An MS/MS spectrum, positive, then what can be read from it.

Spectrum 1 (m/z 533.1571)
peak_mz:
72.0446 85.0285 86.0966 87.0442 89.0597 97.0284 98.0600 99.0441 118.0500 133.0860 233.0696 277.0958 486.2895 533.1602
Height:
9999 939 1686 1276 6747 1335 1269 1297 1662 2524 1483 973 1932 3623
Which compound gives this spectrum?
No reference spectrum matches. No confident formula. Low-mass fragments fit 118.0500 C4H8NO3+, 99.0441 C5H7O2+, 98.0600 C5H8NO+, 97.0284 C5H5O2+, 89.0597 C4H9O2+, 87.0442 C4H7O2+, 86.0966 C5H12N+, 72.0446 C3H6NO+. Possible markers: 89.0597 (polyethylene glycol unit), 86.0966 (leucine or isoleucine immonium). Elutes at 141 s.

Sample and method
Species: Homo sapiens
Instrument: Q Exactive
Study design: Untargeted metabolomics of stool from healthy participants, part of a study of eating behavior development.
Extract: ethanol-water (9:1)
Clinical group: healthy
Material: stool
Method: C18 RP-UHPLC, Q Exactive, positive mode
Project: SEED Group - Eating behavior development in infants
Tags: Metabolomics
